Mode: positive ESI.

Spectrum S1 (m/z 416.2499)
86.0973,4% | 89.0607,11% [C4H9O2+] | 103.0755,25% [C5H11O2+] | 133.0875,13% | 140.0696,5% | 157.0991,6% | 185.0948,11% | 209.1385,100% [C9H21O5+] | 210.1444,9% | 416.2562,20%
Ion formula probably C17H38NO10+. This spectrum alone may not be enough to confirm it. Elutes at 69 s.

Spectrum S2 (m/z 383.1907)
116.0715,2% [C5H10NO2+] | 136.0636,12% [C7H8N2O+•] | 213.1265,9% [C13H15N3+•] | 275.0954,5% [C7H16N4NaO6+ (loss of C8H12)] | 296.1616,5% [C14H22N3O4+ (loss of CH6NNaO2)] | 337.2611,3% | 339.1703,8% | 353.1811,21% [C14H26N4NaO5+ (loss of CH2O)] | 354.1869,5% | 383.1900,100% [precursor]
Likely formula C15H28N4O6 ([M+Na]+, ion C15H28N4NaO6+). Elutes at 75 s.

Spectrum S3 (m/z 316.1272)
84.0817,7% [C5H10N+] | 86.0966,19% [C5H12N+] | 109.0297,7% | 116.0706,14% [C5H10NO2+] | 159.0673,6% [C10H9NO+•] | 162.0568,4% | 173.1307,9% | 201.1240,18% | 216.1233,21% [C10H18NO4+ (loss of C4HN2Na)] | 316.1269,100% [precursor]
[M+Na]+ of C14H19N3O4; probably Phe-Gln, NC(=O)CCC(NC(=O)C(N)Cc1ccccc1)C(=O)O or a near isomer. Class: Carboxylic acids and derivatives. This ion alone may not settle the call. Elutes at 76 s.

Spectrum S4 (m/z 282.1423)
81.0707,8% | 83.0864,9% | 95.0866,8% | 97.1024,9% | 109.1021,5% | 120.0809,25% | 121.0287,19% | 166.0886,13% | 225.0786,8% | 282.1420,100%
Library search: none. No confident formula. Fragments with one fitting formula: 95.0866 C7H11+, 83.0864 C6H11+, 81.0707 C6H9+. Elutes at 69 s.

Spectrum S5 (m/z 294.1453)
84.0448,18% [C4H6NO+] | 86.0966,65% [C5H12N+] | 102.0551,29% [C4H8NO2+ (loss of C10H12N2O2)] | 120.0809,100% [C8H10N+ (loss of C6H10N2O4)] | 136.0758,26% [C8H10NO+ (loss of C6H10N2O3)] | 147.0764,93% [C5H11N2O3+ (loss of C9H9NO)] | 182.0813,25% [C9H12NO3+ (loss of C5H8N2O)] | 217.0973,39% [C12H13N2O2+ (loss of C2H7NO2)] | 249.1239,20% [C13H17N2O3+ (loss of CH3NO)] | 263.2373,17%
[M+H]+ of C14H19N3O4; probably Phe-Gln, NC(=O)CCC(NC(=O)C(N)Cc1ccccc1)C(=O)O or a near isomer. Class: Carboxylic acids and derivatives. Elutes at 78 s.

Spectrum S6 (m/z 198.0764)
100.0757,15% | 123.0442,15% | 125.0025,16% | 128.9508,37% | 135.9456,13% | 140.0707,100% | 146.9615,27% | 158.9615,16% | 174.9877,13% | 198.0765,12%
Ion formula probably C9H12NO4+. A better scan would help confirm this. Much of the strong signal is not assigned to this ion. Elutes at 78 s.

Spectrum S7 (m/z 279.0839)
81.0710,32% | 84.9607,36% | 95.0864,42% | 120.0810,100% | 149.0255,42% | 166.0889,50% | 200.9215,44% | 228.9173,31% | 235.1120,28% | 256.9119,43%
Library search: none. No confident formula. Fragments with one fitting formula: 120.0810 C8H10N+, 95.0864 C7H11+. Elutes at 70 s.

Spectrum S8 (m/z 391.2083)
116.0708,13% [C5H10NO2+] | 149.0235,100% [C8H5O3+] | 150.0269,10% | 230.0427,13% [C9H10O7+•] | 230.1388,33% [C11H20NO4+ (loss of C6H11NO4)] | 307.1648,55% [C16H23N2O4+ (loss of CH8O4)] | 308.1679,13% | 355.1868,48% [C17H27N2O6+ (loss of 2 H2O)] | 356.1895,11% | 373.1977,11% [C17H29N2O7+ (loss of H2O)]
Likely formula C17H30N2O8 ([M+H]+, ion C17H31N2O8+). Class: Carboxylic acids and derivatives. A better scan would help confirm this. Elutes at 78 s.
Possible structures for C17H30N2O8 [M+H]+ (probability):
- CC(C)CC(NCC(=O)C(O)C(O)C(O)CO)C(=O)N1CCCC1C(=O)O (in silico) (0.13)
- something else (0.87)

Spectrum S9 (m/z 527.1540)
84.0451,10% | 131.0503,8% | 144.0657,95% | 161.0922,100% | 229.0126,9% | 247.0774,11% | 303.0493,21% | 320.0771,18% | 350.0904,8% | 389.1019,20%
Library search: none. No confident formula. Fragments with one fitting formula: 144.0657 C6H10NO3+, 84.0451 C4H6NO+. Elutes at 80 s.

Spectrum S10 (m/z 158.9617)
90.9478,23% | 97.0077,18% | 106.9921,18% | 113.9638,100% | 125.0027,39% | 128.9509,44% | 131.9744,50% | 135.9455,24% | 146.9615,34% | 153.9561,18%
Reads as inorganic or metal-containing ion. Elutes at 70 s.

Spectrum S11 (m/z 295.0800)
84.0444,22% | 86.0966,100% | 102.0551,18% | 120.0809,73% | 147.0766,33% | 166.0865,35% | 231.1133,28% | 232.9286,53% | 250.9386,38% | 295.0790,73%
Reads as inorganic or metal-containing ion. A better scan would help confirm this. Elutes at 74 s.

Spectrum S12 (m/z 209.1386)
84.9598,9% | 89.0598,56% [C4H9O2+ (loss of C5H12O3)] | 103.0754,100% [C5H11O2+ (loss of C4H10O3)] | 104.0789,7% | 133.0860,20% [C6H13O3+ (loss of C3H8O2)] | 149.0597,11% | 151.0391,5% | 186.9657,6% | 192.1020,13% | 209.1379,11% [precursor]
[M+H]+ of C9H20O5; best candidate, uncertain: COCCOCCOCCOCCO. Elutes at 79 s.
Possible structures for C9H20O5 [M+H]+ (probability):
- COCCOCCOCCOCCO (0.68)
- something else (0.32)

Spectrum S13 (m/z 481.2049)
85.0286,19% [C4H5O2+] | 140.0706,47% [C7H10NO2+] | 182.0817,20% [C9H12NO3+] | 206.0844,11% [C14H10N2+•] | 277.1293,69% [C12H21O7+] | 278.1359,9% | 302.1242,39% [C13H20NO7+ (loss of C6H13NO5)] | 319.1514,100% [C13H23N2O7+ (loss of C6H10O5)] | 320.1543,26% | 481.2015,41% [precursor]
Ion formula probably C19H33N2O12+. A better scan would help confirm this. Elutes at 70 s.

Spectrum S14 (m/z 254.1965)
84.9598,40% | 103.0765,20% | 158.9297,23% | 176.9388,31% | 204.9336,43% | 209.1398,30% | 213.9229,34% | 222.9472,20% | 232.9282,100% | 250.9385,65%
Ion formula probably C11H28NO5+. A better scan would help confirm this. Much of the strong signal is not assigned to this ion. Elutes at 76 s.

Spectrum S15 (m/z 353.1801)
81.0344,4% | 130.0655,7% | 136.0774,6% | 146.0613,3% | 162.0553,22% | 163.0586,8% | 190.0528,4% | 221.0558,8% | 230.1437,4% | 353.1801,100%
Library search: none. No confident formula. Fragments with one fitting formula: 130.0655 C9H8N+, 81.0344 C5H5O+. Elutes at 81 s.

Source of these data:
Sample origin: Zea mays
MS platform: Q-Exactive
Preparation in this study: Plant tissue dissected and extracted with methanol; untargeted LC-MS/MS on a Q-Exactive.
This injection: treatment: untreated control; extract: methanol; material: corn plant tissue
Study: Corn-Bacillus Interaction V
